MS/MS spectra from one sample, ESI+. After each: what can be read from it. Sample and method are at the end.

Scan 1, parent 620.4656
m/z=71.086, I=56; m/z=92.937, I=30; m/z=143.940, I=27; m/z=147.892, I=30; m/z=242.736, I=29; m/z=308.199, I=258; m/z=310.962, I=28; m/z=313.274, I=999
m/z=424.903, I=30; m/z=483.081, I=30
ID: Tentatively the lipid PE O-28:1 (C33H66NO7P, [M+H]+).
Peaks:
- 313.274: C19H37O3+
- 308.199: C14H31NO4P+
- 71.086: C5H11+

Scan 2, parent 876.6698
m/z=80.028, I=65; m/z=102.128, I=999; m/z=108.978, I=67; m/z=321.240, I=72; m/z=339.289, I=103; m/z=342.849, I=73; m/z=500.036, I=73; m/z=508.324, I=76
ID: Ion formula probably C48H95NO10P+.
Peaks:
- 339.289: C21H39O3+
- 108.978: CHO6+

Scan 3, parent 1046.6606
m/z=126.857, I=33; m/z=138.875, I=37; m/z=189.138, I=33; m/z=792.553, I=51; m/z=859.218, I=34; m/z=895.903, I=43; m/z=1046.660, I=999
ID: The ion is C52H97NNaO18+. Another ion of the same compound would help confirm this.

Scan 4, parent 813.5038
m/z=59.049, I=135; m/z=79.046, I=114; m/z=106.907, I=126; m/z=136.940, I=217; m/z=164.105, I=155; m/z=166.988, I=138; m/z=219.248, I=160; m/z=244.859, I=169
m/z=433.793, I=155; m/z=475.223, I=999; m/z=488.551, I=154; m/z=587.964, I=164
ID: Ion formula probably C42H79KO10P+.
Peaks:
- 475.223: C21H41KO7P+
- 166.988: C2H9KO4P+
- 59.049: C3H7O+

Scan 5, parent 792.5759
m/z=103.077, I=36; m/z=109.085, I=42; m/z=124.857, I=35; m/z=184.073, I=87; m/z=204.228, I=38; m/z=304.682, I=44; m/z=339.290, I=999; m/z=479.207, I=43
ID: Likely formula C42H79O10P ([M+NH4]+, ion C42H83NO10P+). Likely class: Glycerophospholipids.
Peaks:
- 339.290: C21H39O3+
- 184.073: C5H15NO4P+

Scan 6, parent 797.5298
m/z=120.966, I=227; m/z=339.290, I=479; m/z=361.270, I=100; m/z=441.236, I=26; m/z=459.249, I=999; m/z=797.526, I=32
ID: Ion formula probably C42H79NaO10P+.
Peaks:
- 797.526: C42H79NaO10P+ precursor
- 459.249: C21H41NaO7P+
- 361.270: C21H38NaO3+
- 339.290: C21H39O3+

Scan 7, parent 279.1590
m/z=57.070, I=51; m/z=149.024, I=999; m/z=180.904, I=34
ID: [M+H]+ of C16H22O4; a weak lead is Dibutyl phthalate, CCCCOC(=O)c1ccccc1C(=O)OCCCC or something close to it. Likely class: Benzene and substituted derivatives.
Possible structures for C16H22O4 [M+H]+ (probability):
- 34% Dibutyl phthalate, CCCCOC(=O)c1ccccc1C(=O)OCCCC
- 12% Octyl hydrogen phthalate, CCCCCCCCOC(=O)c1ccccc1C(=O)O
- 6% Diisobutyl phthalate, CC(C)COC(=O)c1ccccc1C(=O)OCC(C)C
- 6% Butyl isobutyl phthalate, CCCCOC(=O)c1ccccc1C(=O)OCC(C)C
- 42% something else
Peaks:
- 149.024: C8H5O3+ loss of C8H18O
- 57.070: C4H9+

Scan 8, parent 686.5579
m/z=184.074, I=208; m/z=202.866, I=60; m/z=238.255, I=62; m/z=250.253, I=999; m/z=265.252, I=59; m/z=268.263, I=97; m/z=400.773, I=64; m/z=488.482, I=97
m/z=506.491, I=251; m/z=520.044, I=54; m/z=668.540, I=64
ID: Tentatively the lipid HexCer 33:1;O2 (C39H75NO8, [M+H]+). Another ion of the same compound would help confirm this.
Peaks:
- 488.482: C33H62NO+ loss of C6H14O7
- 268.263: C17H34NO+
- 265.252: C18H33O+
- 250.253: C17H32N+

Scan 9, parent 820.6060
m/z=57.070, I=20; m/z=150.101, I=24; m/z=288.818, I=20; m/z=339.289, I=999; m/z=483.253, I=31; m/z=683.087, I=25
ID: Likely formula C44H83O10P ([M+NH4]+, ion C44H87NO10P+). Likely class: Glycerophospholipids.
Peaks:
- 339.289: C21H39O3+

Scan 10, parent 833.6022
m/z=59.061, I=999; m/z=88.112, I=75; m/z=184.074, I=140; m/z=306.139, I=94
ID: Ion formula probably C44H86N2O10P+. Another ion of the same compound would help confirm this.
Peaks:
- 184.074: C5H15NO4P+
- 88.112: C5H14N+
- 59.061: C2H7N2+

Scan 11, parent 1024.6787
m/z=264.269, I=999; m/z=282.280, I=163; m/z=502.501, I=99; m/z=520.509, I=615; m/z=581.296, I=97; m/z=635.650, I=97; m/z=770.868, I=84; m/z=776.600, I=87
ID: Likely formula C52H97NO18 ([M+H]+, ion C52H98NO18+). Likely class: Sphingolipids.
Possible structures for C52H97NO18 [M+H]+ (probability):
- 29% CCCCCCCCCCCCCC=CC(O)C(COC1OC(CO)C(OC2OC(CO)C(OC3OC(CO)C(O)C(O)C3O)C(O)C2O)C(O)C1O)NC(=O)CCCCCCCCCCCCCCC
- 9% iGb3Cer d18:1/16:0, CCCCCCCCCCCCCC=CC(O)C(COC1OC(CO)C(OC2OC(CO)C(O)C(OC3OC(CO)C(O)C(O)C3O)C2O)C(O)C1O)NC(=O)CCCCCCCCCCCCCCC
- 5% CCCCCCCCCCCCCC=CC(O)C(COC1OC(COC2OC(COC3OC(CO)C(O)C(O)C3O)C(O)C(O)C2O)C(O)C(O)C1O)NC(=O)CCCCCCCCCCCCCCC
- 57% something else
Peaks:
- 635.650: C46H83+
- 282.280: C18H36NO+
- 264.269: C18H34N+

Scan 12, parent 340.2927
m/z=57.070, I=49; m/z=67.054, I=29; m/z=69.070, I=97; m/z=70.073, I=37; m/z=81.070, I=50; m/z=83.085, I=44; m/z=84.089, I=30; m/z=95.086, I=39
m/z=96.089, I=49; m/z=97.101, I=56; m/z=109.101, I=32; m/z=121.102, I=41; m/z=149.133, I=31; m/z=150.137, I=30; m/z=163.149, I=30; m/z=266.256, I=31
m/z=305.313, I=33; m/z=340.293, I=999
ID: Probably MG 18:1, C21H40O4, as [M+H-H2O]+. What was isolated is the M+1 isotope of that ion.

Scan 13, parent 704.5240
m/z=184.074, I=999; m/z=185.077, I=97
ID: [M+H]+ of PC 30:1, C38H74NO8P.
Peaks:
- 184.074: C5H15NO4P+

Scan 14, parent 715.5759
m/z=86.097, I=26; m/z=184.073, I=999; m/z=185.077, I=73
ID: Probably SM 35:2;O2, C40H79N2O6P, as [M+H]+.
Peaks:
- 184.073: C5H15NO4P+

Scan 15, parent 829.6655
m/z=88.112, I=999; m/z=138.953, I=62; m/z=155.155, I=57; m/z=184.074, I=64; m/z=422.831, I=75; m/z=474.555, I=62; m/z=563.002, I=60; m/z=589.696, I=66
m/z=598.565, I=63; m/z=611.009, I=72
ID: Fragments with one fitting formula: 155.155 C9H19N2+, 88.112 C5H14N+. No confident formula. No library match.

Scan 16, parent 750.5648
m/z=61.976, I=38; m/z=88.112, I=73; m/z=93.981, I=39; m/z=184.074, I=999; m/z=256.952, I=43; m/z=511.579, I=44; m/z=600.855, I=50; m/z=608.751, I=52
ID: Ion formula probably C40H81NO9P+. Likely class: Glycerophospholipids.
Possible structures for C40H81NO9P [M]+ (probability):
- 15% CCCCCCCCCCCCCCCC(=O)OC(C(=O)CCCCCCCCCCCCCCC)C(COP(=O)(O)OCC[N+](C)(C)C)OO
- 85% something else
Peaks:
- 184.074: C5H15NO4P+
- 88.112: C5H14N+

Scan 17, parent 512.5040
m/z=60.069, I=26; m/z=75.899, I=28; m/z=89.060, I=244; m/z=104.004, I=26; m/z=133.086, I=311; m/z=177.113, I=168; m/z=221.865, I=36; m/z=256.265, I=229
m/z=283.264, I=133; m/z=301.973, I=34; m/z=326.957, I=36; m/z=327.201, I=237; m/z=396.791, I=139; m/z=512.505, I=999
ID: Fragments with one fitting formula: 133.086 C6H13O3+, 89.060 C4H9O2+. Often a marker: 133.086 (polyethylene glycol unit), 89.060 (polyethylene glycol unit); isomers are possible. No confident formula. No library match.

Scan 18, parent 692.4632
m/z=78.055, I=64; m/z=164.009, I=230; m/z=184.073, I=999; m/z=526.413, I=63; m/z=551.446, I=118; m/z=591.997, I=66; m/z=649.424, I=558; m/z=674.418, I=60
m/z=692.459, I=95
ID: The ion is C37H68NNaO7P+. Likely class: Glycerophospholipids. Another ion of the same compound would help confirm this.
Peaks:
- 692.459: C37H68NNaO7P+ precursor
- 164.009: C2H8NNaO4P+
- 78.055: C2H8NO2+

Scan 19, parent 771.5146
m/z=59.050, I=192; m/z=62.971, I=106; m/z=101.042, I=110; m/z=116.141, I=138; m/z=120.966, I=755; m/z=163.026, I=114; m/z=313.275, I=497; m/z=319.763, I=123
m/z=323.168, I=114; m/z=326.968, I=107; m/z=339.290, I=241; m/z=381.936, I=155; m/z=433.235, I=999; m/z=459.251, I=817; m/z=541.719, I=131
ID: Likely formula C40H77O10P ([M+Na]+, ion C40H77NaO10P+). Likely class: Glycerophospholipids.
Peaks:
- 459.251: C23H40O7P+
- 433.235: C21H38O7P+
- 339.290: C21H39O3+
- 313.275: C19H37O3+
- 59.050: C3H7O+

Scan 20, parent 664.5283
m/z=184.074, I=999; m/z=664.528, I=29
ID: [M+H]+ of PC O-28:0, C36H74NO7P.
Peaks:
- 664.528: C36H75NO7P+ precursor
- 184.074: C5H15NO4P+

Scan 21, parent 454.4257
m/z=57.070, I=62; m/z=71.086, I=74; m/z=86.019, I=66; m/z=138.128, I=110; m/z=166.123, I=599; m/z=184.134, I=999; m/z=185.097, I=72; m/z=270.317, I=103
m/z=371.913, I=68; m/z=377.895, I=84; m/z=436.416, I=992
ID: [M+H]+ of C28H55NO3; a weak lead is 10-(octadecylamino)-10-oxodecanoic acid, CCCCCCCCCCCCCCCCCCNC(=O)CCCCCCCCC(=O)O or something close to it. Likely class: Fatty Acyls.
Possible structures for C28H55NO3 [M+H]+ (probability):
- 70% 10-(octadecylamino)-10-oxodecanoic acid, CCCCCCCCCCCCCCCCCCNC(=O)CCCCCCCCC(=O)O
- 30% something else
Peaks:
- 436.416: C28H54NO2+ loss of H2O
- 270.317: C18H40N+ loss of C10H16O3
- 184.134: C10H18NO2+
- 166.123: C10H16NO+
- 138.128: C9H16N+
- 71.086: C5H11+
- 57.070: C4H9+

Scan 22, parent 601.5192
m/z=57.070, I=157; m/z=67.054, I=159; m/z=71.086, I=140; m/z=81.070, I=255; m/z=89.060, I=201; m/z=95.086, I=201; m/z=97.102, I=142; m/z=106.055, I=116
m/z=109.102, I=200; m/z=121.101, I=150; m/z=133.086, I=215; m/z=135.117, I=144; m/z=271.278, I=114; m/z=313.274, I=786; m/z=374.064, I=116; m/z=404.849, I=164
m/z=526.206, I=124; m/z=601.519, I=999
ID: Fragments with one fitting formula: 135.117 C10H15+, 133.086 C6H13O3+, 121.101 C9H13+, 109.102 C8H13+, 97.102 C7H13+, 95.086 C7H11+, 89.060 C4H9O2+, 81.070 C6H9+, 71.086 C5H11+, 67.054 C5H7+, 57.070 C4H9+. Often a marker: 133.086 (polyethylene glycol unit), 89.060 (polyethylene glycol unit); isomers are possible. No confident formula. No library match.

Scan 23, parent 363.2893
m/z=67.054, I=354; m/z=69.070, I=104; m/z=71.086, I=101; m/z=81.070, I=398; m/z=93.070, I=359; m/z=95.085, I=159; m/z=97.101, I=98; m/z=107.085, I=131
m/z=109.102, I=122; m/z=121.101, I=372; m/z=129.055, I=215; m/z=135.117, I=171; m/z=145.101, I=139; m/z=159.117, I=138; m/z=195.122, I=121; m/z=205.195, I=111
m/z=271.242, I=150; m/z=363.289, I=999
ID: Ion formula probably C23H39O3+.
Peaks:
- 363.289: C23H39O3+ precursor
- 271.242: C20H31+ loss of C3H8O3
- 205.195: C15H25+ loss of C8H14O3
- 159.117: C12H15+
- 145.101: C11H13+
- 135.117: C10H15+
- 129.055: C6H9O3+
- 121.101: C9H13+
- 109.102: C8H13+
- 107.085: C8H11+
- 97.101: C7H13+
- 95.085: C7H11+
- 93.070: C7H9+
- 81.070: C6H9+
- 71.086: C5H11+
- 69.070: C5H9+
- 67.054: C5H7+

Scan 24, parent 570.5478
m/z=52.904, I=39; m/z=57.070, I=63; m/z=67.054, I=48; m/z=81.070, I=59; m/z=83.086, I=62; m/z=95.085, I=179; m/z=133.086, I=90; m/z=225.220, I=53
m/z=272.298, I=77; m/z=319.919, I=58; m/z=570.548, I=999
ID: Fragments with one fitting formula: 133.086 C6H13O3+, 95.085 C7H11+, 83.086 C6H11+, 81.070 C6H9+, 67.054 C5H7+, 57.070 C4H9+. Often a marker: 133.086 (polyethylene glycol unit); isomers are possible. No confident formula. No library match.

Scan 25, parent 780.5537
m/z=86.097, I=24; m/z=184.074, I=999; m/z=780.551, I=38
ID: Probably PC 36:5, C44H78NO8P, as [M+H]+.
Peaks:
- 780.551: C44H79NO8P+ precursor
- 184.074: C5H15NO4P+

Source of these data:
Organism or sample type: Homo sapiens
Mass spectrometer: Thermo Q Exactive Orbitrap
Extract: butanol-methanol (1:1)
Material: LNCaP AI cells
Strain: LNCaP AI
Method: positive polarity, reversed-phase C18
Run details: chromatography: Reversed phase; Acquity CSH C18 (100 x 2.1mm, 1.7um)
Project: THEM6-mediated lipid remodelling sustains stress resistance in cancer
